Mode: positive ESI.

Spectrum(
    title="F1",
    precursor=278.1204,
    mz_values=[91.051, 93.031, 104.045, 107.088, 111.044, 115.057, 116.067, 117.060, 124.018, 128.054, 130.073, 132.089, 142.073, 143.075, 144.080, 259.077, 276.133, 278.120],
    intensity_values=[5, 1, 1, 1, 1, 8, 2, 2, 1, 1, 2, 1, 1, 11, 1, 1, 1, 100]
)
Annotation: Ion formula probably C18H16NO2+. A better scan would help confirm this. Eluted at 14.6 min.

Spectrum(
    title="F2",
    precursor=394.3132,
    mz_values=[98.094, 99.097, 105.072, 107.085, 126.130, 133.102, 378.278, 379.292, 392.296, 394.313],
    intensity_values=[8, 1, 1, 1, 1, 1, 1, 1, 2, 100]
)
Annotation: Ion formula C27H40NO+; adduct and structure open. Eluted at 14.9 min.

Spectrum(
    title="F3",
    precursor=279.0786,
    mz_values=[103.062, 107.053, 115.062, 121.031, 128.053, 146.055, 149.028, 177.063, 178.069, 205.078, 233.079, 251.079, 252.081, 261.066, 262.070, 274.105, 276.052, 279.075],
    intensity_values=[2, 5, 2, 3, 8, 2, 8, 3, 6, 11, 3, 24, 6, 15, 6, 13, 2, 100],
    annotation=["", "", "", "", "", "", "", "", "", "C14H9N2+", "", "C15H11N2O2+", "", "C16H9N2O2+", "", "", "", "C16H11N2O3+ precursor"]
)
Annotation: Ion formula probably C16H11N2O3+. A better scan would help confirm this. (p = 0.75). Eluted at 14.9 min.

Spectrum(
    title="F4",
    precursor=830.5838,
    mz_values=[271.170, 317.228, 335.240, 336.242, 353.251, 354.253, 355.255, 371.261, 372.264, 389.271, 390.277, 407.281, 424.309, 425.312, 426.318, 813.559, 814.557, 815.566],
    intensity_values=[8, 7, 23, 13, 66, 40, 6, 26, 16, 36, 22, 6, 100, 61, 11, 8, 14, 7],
    annotation=["C18H23O2+", "C24H29+", "", "C16H34NO6+", "", "", "", "", "", "C24H37O4+", "", "C24H39O5+", "C24H42NO5+", "C21H45O8+", "", "C48H77O10+", "", ""]
)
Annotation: Ion formula probably C48H80NO10+. Another ion of the same compound would help confirm this. (p = 0.84). Eluted at 15.0 min.

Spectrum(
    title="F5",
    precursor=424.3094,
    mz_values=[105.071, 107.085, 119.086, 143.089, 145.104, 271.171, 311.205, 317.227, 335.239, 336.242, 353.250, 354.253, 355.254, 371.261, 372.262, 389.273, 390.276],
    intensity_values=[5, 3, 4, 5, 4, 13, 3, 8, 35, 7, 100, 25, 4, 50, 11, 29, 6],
    annotation=["C8H9+", "", "", "", "", "", "", "", "C24H31O+", "", "C24H33O2+", "", "", "C24H35O3+", "", "C24H37O4+", ""]
)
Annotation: Likely 7-Ketodeoxycholic acid, CC(CCC(=O)O)C1CCC2C3C(=O)CC4CC(O)CCC4(C)C3CC(O)C12C or a close isomer (C24H38O5, [M+NH4]+). Class: Steroids and steroid derivatives. (p = 0.85). Eluted at 15.0 min.
Ranked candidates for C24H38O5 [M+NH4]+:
  7-Ketodeoxycholic acid, CC(CCC(=O)O)C1CCC2C3C(=O)CC4CC(O)CCC4(C)C3CC(O)C12C, p=47%
  other, p=53%

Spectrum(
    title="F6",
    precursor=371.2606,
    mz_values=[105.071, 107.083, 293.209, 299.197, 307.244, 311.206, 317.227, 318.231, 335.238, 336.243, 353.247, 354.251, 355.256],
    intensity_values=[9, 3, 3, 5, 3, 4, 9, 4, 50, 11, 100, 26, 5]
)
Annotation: Mass differences fit H2O to 353.247, 2 H2O to 335.238. Eluted at 15.1 min.

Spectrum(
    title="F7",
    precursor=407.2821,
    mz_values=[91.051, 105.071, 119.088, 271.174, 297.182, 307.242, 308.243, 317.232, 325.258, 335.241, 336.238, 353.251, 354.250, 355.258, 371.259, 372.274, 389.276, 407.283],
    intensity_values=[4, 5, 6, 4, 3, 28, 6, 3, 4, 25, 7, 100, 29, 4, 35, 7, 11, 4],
    annotation=["", "C8H9+", "", "", "", "C23H31+", "", "", "", "C24H31O+", "", "C24H33O2+", "", "", "C24H35O3+", "", "", "C24H39O5+ precursor"]
)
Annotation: Likely 3-alpha-7-beta-12-keto, CC(CCC(=O)O)C1CCC2C3C(O)CC4CC(O)CCC4(C)C3CC(=O)C12C or a close isomer (C24H38O5, [M+H]+). Class: Steroids and steroid derivatives. (p = 0.86). Eluted at 15.1 min.
Ranked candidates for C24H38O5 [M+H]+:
  3-alpha-7-beta-12-keto, CC(CCC(=O)O)C1CCC2C3C(O)CC4CC(O)CCC4(C)C3CC(=O)C12C, p=39%
  3alpha,12beta-Dihydroxy-11-oxo-5beta-cholan-24-oic Acid, CC(CCC(=O)O)C1CCC2C3CCC4CC(O)CCC4(C)C3C(=O)C(O)C12C, p=4%
  3alpha,9alpha-Dihydroxy-11-oxo-5beta-cholan-24-oic Acid, CC(CCC(=O)O)C1CCC2C3CCC4CC(O)CCC4(C)C3(O)C(=O)CC12C, p=3%
  CC(CCC(=O)O)C1CCC2C3C(O)C(=O)C4CC(O)CCC4(C)C3CCC12C, p=3%
  other, p=51%

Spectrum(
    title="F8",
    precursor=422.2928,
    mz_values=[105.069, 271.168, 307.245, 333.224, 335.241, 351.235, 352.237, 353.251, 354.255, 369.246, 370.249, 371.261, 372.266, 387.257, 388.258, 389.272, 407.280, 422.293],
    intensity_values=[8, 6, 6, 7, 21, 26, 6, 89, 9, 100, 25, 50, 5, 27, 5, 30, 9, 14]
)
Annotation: Ion formula probably C24H40NO5+. This spectrum alone may not be enough to confirm it. Eluted at 15.2 min.

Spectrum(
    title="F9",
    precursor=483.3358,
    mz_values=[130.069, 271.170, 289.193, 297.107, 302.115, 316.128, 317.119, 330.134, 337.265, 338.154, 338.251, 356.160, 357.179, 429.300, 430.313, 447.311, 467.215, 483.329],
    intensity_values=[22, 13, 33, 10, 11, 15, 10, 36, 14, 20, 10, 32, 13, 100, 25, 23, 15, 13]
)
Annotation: Ion formula probably C27H47O7+. A better scan would help confirm this. Some main peaks are unassigned, so the spectrum may be mixed. Eluted at 15.4 min.

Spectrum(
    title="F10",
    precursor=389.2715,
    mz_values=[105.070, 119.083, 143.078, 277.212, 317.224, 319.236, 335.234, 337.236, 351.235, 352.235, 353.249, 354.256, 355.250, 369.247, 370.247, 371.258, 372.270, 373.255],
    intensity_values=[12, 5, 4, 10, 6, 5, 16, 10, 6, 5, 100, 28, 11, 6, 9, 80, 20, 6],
    annotation=["C8H9+", "", "", "", "C24H29+", "", "C24H31O+", "C20H33O4+", "", "", "C24H33O2+", "", "", "", "", "C24H35O3+", "", ""]
)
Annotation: C24H37O4+; most likely C24H36O4 as [M+H]+. No structure assigned. Class: Steroids and steroid derivatives. (p = 0.74). Eluted at 15.8 min.

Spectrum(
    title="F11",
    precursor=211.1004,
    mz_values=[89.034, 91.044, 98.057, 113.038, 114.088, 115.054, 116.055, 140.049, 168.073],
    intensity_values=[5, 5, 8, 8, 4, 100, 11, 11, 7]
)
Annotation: Formula candidates: C12H11N4+ 0.08. Eluted at 16.1 min.

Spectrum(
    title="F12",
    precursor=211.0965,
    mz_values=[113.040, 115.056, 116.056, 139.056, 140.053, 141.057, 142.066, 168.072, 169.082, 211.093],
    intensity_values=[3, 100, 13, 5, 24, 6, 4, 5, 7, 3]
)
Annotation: Formula candidates: C11H15O4+ 0.33. Eluted at 16.3 min.

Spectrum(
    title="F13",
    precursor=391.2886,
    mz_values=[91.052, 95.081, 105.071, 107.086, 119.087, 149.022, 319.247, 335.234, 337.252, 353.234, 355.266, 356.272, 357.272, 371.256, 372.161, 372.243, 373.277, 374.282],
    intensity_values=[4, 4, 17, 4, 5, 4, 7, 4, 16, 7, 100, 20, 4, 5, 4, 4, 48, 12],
    annotation=["", "", "C8H9+", "C8H11+", "C9H11+", "", "", "", "C24H33O+", "", "C24H35O2+", "", "", "", "", "", "C24H37O3+", ""]
)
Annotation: Likely cholic acid, CC(CCC(=O)O)C1CCC2C3C(O)CC4CC(O)CCC4(C)C3CC(O)C12C or a close isomer (C24H40O5, [M+H-H2O]+). (p = 0.73). Eluted at 16.4 min.
Ranked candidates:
  Apocholic acid, CC(CCC(=O)O)C1CCC2=C3CCC4CC(O)CCC4(C)C3CC(O)C21C as [M+H]+, p=30%
  cholic acid, CC(CCC(=O)O)C1CCC2C3C(O)CC4CC(O)CCC4(C)C3CC(O)C12C as [M+H-H2O]+, p=17%
  3a,7k-chenodeoxy-cholic-acid, CC(CCC(=O)O)C1CCC2C3C(=O)CC4CC(O)CCC4(C)C3CCC12C as [M+H]+, p=8%
  3beta-Hydroxy-11-oxo-5beta-cholan-24-oic Acid, CC(CCC(=O)O)C1CCC2C3CCC4CC(O)CCC4(C)C3C(=O)CC12C as [M+H]+, p=6%
  other, p=39%

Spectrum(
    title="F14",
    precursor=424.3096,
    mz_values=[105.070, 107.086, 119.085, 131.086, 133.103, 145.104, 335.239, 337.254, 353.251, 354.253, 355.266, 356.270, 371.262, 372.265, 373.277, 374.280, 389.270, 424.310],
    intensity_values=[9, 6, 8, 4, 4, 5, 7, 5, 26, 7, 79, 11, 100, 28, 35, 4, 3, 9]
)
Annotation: Ion formula probably C24H42NO5+. A better scan would help confirm this. Eluted at 16.5 min.

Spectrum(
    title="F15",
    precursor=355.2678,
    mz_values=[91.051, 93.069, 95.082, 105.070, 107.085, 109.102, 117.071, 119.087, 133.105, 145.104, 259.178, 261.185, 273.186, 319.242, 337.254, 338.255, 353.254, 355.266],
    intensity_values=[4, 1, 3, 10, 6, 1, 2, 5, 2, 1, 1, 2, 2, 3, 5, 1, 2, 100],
    annotation=["", "C7H9+", "", "C8H9+", "C8H11+", "C8H13+", "C9H9+", "C9H11+", "", "", "", "C17H25O2+", "C18H25O2+", "C24H31+", "C24H33O+", "", "", "C24H35O2+ precursor"]
)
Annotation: Ion formula probably C24H35O2+. (p = 0.61). Eluted at 16.5 min.

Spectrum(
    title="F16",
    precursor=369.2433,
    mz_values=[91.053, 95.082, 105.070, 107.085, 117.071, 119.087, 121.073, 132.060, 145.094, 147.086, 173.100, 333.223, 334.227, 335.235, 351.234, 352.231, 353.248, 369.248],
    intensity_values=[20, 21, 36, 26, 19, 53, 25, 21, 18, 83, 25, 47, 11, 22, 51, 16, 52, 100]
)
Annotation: Mass differences fit H2O to 351.234, 2 H2O to 333.223. Eluted at 16.7 min.

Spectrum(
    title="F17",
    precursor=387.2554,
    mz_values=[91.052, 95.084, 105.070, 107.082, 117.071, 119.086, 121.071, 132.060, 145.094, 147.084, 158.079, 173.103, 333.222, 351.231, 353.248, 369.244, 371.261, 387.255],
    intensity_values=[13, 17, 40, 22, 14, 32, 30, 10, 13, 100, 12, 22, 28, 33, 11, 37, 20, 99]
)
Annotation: Ion formula probably C24H35O4+. A better scan would help confirm this. Eluted at 16.7 min.

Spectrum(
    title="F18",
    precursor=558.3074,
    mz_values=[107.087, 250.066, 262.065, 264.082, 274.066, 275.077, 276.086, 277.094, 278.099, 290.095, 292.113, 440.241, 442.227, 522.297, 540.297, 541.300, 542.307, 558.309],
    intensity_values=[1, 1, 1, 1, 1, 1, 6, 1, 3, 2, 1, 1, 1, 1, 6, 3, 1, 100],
    annotation=["C8H11+", "", "", "", "", "", "", "C11H17O8+", "", "", "", "", "", "", "C29H43NNaO7+", "", "", "C29H45NNaO8+ precursor"]
)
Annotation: Ion formula probably C29H45NNaO8+. A better scan would help confirm this. (p = 0.63). Eluted at 17.0 min.

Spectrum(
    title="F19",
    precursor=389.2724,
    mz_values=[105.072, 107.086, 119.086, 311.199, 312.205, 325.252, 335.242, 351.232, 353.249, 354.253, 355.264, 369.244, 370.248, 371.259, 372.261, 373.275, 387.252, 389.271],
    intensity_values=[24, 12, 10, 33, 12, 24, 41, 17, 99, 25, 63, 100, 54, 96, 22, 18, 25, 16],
    annotation=["C8H9+", "C8H11+", "C9H11+", "C21H27O2+", "", "C23H33O+", "", "", "C24H33O2+", "", "", "", "", "C24H35O3+", "", "", "", "C24H37O4+ precursor"]
)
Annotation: Ion formula C24H37O4+; adduct and structure open. Class: Steroids and steroid derivatives. (p = 1.00). Eluted at 17.1 min.

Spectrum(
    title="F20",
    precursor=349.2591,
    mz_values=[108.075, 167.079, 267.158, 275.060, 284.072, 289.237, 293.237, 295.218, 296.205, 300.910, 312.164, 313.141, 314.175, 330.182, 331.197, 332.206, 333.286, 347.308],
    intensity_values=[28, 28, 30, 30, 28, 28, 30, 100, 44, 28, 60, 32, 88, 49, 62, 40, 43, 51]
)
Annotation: Mass differences fit C2H4O2 to 289.237. Eluted at 17.4 min.

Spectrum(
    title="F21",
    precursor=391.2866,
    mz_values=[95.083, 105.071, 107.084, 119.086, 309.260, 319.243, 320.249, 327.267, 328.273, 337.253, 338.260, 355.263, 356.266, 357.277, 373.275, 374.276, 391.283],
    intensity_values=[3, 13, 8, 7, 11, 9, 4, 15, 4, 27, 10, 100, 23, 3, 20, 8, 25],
    annotation=["", "C8H9+", "C8H11+", "C9H11+", "C23H33+", "C24H31+", "", "C23H35O+", "", "C24H33O+", "", "C24H35O2+", "", "", "C24H37O3+", "", "C24H39O4+ precursor"]
)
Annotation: Likely cholic acid, CC(CCC(=O)O)C1CCC2C3C(O)CC4CC(O)CCC4(C)C3CC(O)C12C or a close isomer (C24H40O5, [M+H-H2O]+). Class: Steroids and steroid derivatives. (p = 0.74). Eluted at 17.5 min.
Ranked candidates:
  Apocholic acid, CC(CCC(=O)O)C1CCC2=C3CCC4CC(O)CCC4(C)C3CC(O)C21C as [M+H]+, p=30%
  cholic acid, CC(CCC(=O)O)C1CCC2C3C(O)CC4CC(O)CCC4(C)C3CC(O)C12C as [M+H-H2O]+, p=17%
  3a,7k-chenodeoxy-cholic-acid, CC(CCC(=O)O)C1CCC2C3C(=O)CC4CC(O)CCC4(C)C3CCC12C as [M+H]+, p=8%
  3beta-Hydroxy-11-oxo-5beta-cholan-24-oic Acid, CC(CCC(=O)O)C1CCC2C3CCC4CC(O)CCC4(C)C3C(=O)CC12C as [M+H]+, p=6%
  other, p=39%

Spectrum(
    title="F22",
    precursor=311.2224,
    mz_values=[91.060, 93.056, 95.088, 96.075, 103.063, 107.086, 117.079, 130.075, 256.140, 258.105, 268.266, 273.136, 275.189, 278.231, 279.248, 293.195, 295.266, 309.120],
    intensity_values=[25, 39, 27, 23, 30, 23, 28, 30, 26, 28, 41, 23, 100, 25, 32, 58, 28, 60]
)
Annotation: Ion formula probably C18H31O4+. Another ion of the same compound would help confirm this. Some main peaks are unassigned, so the spectrum may be mixed. Eluted at 17.6 min.

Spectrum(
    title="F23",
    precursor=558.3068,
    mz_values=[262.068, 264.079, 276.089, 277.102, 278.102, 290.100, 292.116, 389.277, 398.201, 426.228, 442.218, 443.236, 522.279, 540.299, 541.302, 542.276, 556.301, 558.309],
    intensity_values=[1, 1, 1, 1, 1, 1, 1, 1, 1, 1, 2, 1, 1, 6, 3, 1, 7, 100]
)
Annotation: Formula candidates: C28H48NO8S+ 0.20. Mass differences fit H2O to 540.299. Eluted at 18.0 min.

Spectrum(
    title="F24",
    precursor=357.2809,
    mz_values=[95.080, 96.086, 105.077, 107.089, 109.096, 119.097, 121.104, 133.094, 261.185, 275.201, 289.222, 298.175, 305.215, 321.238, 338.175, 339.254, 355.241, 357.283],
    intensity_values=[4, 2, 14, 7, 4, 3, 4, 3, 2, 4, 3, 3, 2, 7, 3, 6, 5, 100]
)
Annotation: Ion formula probably C24H37O2+. A better scan would help confirm this. Eluted at 18.1 min.

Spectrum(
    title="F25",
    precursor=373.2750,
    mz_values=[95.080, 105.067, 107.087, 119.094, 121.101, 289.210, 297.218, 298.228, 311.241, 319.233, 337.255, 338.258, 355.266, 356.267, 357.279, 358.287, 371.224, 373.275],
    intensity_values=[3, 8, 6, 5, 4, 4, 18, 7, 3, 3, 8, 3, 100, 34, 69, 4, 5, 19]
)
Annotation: Ion formula C24H37O3+; adduct and structure open. Eluted at 18.2 min.

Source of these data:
Organism: Micromonospora aurantiaca
Instrument: micrOTOF-Q II
Preparation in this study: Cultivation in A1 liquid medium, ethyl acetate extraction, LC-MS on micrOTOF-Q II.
Study design: Marine bacterial isolates were grown in A1 liquid medium and extracted with ethyl acetate for molecular networking. The runs cover different isolates plus a medium control.
Extract: ethyl acetate
Material: culture extract
Medium: A1 liquid medium
Title: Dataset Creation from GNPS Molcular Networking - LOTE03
Tags: Marine, Bacteria
MassIVE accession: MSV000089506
